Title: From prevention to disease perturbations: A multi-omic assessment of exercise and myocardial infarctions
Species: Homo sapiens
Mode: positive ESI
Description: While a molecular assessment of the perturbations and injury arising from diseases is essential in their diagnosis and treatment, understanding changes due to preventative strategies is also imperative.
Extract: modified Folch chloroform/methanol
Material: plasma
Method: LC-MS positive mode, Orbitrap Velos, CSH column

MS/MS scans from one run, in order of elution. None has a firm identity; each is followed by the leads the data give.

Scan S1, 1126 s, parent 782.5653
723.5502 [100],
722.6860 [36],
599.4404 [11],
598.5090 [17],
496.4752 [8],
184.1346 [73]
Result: Tentative composition C42H82NNaO8P+. Class: Glycerophospholipids.

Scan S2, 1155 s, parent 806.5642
806.5665 [33] = precursor,
747.4927 [57] = C41H73NaO8P+,
623.5010 [100],
601.5189 [25] = C39H69O4+,
491.2534 [3],
184.0733 [3],
146.9817 [43] = C2H5NaO4P+
Result: Probably PC 36:3, C44H82NO8P, as [M+Na]+.

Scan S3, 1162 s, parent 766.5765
626.5057 [12],
625.5684 [31] = C39H78O3P+,
527.2883 [3],
526.3279 [10] = C28H49NO6P+,
480.3652 [3],
184.8825 [5],
184.0655 [100]
Result: Tentative composition C44H81NO7P+. A better scan would help confirm this.

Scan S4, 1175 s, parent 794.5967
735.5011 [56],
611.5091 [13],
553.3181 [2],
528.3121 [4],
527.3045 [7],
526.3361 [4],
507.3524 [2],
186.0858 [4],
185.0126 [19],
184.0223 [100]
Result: Tentative composition C46H83NO7P+. What was isolated is the M+2 isotope of that ion.

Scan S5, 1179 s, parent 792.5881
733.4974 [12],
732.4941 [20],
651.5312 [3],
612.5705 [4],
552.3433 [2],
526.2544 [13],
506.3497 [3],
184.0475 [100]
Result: Tentative composition C46H83NO7P+. A better scan would help confirm this. Some main peaks are unassigned, so the spectrum may be mixed.

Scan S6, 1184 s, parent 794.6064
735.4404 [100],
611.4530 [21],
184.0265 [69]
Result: Tentative composition C46H85NO7P+. A better scan would help confirm this. Some main peaks are unassigned, so the spectrum may be mixed.

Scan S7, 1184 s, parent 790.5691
790.5716 [19] = precursor,
732.5015 [13],
731.4985 [100] = C41H73NaO7P+,
608.5096 [5],
607.5061 [35],
585.5240 [15] = C39H69O3+,
146.9818 [14] = C2H5NaO4P+
Result: Likely formula C44H82NO7P ([M+Na]+, ion C44H82NNaO7P+).

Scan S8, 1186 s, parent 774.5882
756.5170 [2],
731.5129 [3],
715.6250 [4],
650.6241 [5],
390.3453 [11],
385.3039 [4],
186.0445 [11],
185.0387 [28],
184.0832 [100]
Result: Tentative composition C46H80NO8+. A better scan would help confirm this.

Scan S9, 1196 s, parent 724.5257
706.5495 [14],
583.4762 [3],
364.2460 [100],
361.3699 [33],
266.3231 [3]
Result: Tentative composition C41H75NO7P+. A better scan would help confirm this.

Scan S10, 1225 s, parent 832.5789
832.5910 [5] = precursor,
773.5086 [18] = C43H75NaO8P+,
649.5161 [100],
627.5377 [16] = C44H69NO+•,
471.0010 [3],
387.0669 [4],
341.3035 [5] = C21H41O3+,
318.3496 [3],
273.9532 [3],
184.0710 [6],
146.9816 [41] = C2H5NaO4P+
Result: Tentatively the lipid PC 38:4 (C46H84NO8P, [M+Na]+).

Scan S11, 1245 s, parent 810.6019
751.5899 [66] = C44H82NO6P+•,
750.6267 [100],
749.8386 [11],
627.5699 [13] = C42H75O3+,
626.5865 [16] = C42H76NO2+,
625.6113 [4],
184.0604 [48] = C8H10NO4+
Result: Tentative composition C46H85NO8P+. A better scan would help confirm this.

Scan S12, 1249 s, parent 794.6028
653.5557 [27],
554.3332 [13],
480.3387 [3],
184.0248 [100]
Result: Tentative composition C46H85NO7P+. A better scan would help confirm this.

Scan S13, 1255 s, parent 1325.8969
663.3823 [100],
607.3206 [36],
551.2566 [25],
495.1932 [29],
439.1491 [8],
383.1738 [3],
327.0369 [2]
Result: Tentative composition C84H127O8P2+. Another ion of the same compound would help confirm this. Some main peaks are unassigned, so the spectrum may be mixed.

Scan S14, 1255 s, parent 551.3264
551.3284 [3] = precursor,
496.2688 [25],
495.2657 [100] = C30H40O4P+,
440.2066 [17],
439.2031 [83] = C26H32O4P+,
384.1441 [4],
383.1407 [27] = C22H24O4P+,
327.0778 [4] = C18H16O4P+
Result: Likely formula C34H47O4P ([M+H]+, ion C34H48O4P+).
Ranked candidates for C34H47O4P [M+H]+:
- bis(2,4-ditert-butylphenyl) phenyl phosphate, CC(C)(C)c1ccc(OP(=O)(Oc2ccccc2)Oc2ccc(C(C)(C)C)cc2C(C)(C)C)c(C(C)(C)C)c1 0.28
- CC(C)(C)c1ccc(OP(=O)(Oc2ccc(C(C)(C)C)cc2)Oc2ccc(C(C)(C)C)cc2C(C)(C)C)cc1 (in silico) 0.03
- something else 0.69

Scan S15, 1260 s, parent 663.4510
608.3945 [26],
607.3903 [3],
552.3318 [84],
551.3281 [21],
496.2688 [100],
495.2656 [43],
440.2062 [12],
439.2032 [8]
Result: Likely Tris(2,4-di-tert-butylphenyl)phosphate, CC(C)(C)c1ccc(OP(=O)(Oc2ccc(C(C)(C)C)cc2C(C)(C)C)Oc2ccc(C(C)(C)C)cc2C(C)(C)C)c(C(C)(C)C)c1 (C42H63O4P, [M+H]+).

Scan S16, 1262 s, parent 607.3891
607.3893 [2] = precursor,
551.3282 [26] = C34H48O4P+,
495.2652 [100] = C30H40O4P+,
439.2027 [24] = C26H32O4P+,
383.1407 [2]
Result: Likely formula C38H55O4P ([M+H]+, ion C38H56O4P+). Class: Organic phosphoric acids and derivatives.
Ranked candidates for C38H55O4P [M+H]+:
- CC(C)(C)c1ccc(OP(=O)(Oc2ccc(C(C)(C)C)cc2C(C)(C)C)Oc2ccc(C(C)(C)C)cc2C(C)(C)C)cc1 (in silico) 0.16
- (2-tert-butylphenyl) bis(2,4-ditert-butylphenyl) phosphate, CC(C)(C)c1ccc(OP(=O)(Oc2ccccc2C(C)(C)C)Oc2ccc(C(C)(C)C)cc2C(C)(C)C)c(C(C)(C)C)c1 0.04
- something else 0.80

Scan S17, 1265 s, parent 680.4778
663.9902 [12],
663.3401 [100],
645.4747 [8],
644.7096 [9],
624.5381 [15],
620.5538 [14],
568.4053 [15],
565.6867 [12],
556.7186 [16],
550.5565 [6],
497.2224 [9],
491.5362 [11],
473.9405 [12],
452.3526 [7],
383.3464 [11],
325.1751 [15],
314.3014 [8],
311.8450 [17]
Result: Tentative composition C42H67NO4P+. Another ion of the same compound would help confirm this. Some main peaks are unassigned, so the spectrum may be mixed.

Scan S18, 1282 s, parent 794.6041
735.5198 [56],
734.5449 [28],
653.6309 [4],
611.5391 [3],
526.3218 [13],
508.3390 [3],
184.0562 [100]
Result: Tentative composition C44H86NNaO7P+. Another ion of the same compound would help confirm this.

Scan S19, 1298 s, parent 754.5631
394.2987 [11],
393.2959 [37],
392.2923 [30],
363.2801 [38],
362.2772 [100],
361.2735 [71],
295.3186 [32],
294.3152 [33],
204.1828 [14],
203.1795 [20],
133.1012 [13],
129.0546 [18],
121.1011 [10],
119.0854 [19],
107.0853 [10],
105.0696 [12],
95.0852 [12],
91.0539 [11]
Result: Fragments with one fitting formula: 133.1012 C10H13+, 129.0546 C6H9O3+, 121.1011 C9H13+, 119.0854 C9H11+, 107.0853 C8H11+, 105.0696 C8H9+, 95.0852 C7H11+, 91.0539 C7H7+.

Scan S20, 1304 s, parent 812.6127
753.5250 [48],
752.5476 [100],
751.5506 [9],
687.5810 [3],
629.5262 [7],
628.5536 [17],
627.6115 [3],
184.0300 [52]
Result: Tentative composition C46H87NO8P+. A better scan would help confirm this.

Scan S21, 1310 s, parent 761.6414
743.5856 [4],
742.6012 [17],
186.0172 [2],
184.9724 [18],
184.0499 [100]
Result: Tentatively the lipid SM 38:1;O2 (C43H87N2O6P, [M+H]+). What was isolated is the M+2 isotope of that ion.

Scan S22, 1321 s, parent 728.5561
710.5431 [13],
587.4913 [2],
392.8606 [3],
392.2341 [100] = C22H35NO3P+,
390.3160 [6] = C28H40N+,
337.2776 [26]
Result: Tentative composition C41H79NO7P+.

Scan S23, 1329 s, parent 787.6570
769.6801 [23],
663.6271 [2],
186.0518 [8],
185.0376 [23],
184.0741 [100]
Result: Tentative composition C45H90N2O6P+. What was isolated is the M+2 isotope of that ion.

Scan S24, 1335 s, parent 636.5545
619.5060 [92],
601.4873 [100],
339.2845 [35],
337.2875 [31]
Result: The ion is C39H74NO5+. A better scan would help confirm this. Some main peaks are unassigned, so the spectrum may be mixed.

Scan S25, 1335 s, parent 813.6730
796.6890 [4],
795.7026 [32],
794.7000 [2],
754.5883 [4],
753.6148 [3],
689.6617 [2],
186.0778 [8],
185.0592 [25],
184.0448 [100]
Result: Tentative composition C47H92N2O6P+. What was isolated is the M+2 isotope of that ion.
